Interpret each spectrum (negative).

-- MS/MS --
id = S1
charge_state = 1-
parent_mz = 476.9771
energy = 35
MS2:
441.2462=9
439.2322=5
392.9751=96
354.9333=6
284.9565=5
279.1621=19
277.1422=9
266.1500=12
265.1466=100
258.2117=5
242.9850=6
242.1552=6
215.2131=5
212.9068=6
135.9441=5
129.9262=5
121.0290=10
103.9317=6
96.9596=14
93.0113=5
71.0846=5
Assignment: Likely inorganic or metal-containing ion. This scan alone may not settle the call. RT 1.7 min.

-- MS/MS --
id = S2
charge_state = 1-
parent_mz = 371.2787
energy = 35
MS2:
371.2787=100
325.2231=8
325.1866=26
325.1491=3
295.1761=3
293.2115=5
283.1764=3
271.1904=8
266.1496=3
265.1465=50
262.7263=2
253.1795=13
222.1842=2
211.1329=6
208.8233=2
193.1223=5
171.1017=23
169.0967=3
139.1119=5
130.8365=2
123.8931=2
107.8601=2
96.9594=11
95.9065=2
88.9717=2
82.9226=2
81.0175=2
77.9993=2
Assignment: Fragment formulas: 271.1904 C15H27O4-, 253.1795 C15H25O3-, 211.1329 C12H19O3-, 193.1223 C12H17O2-, 171.1017 C9H15O3-, 139.1119 C9H15O-. Ion C21H39O5-, likely [M-H]- of C21H40O5; structure open. RT 1.8 min.

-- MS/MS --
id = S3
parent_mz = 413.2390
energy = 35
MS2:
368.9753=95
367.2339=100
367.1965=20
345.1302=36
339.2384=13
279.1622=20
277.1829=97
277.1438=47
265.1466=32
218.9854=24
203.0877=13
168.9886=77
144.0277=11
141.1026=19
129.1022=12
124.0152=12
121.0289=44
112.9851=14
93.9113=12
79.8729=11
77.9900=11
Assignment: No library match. Formula: undetermined. Precursor loses CH2O2 to 367.2339. The spectrum may be mixed. RT 1.8 min.

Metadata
Species: Homo sapiens
Acquired on: Obitrap ID-X Tribrid
Clinical group: deceased body donor
Material: tibial bone
Time: 2-10 days (fresh, pre-placement)
Decomposition stage: Fresh
Method: HILIC, negative ESI, metabolomics
Data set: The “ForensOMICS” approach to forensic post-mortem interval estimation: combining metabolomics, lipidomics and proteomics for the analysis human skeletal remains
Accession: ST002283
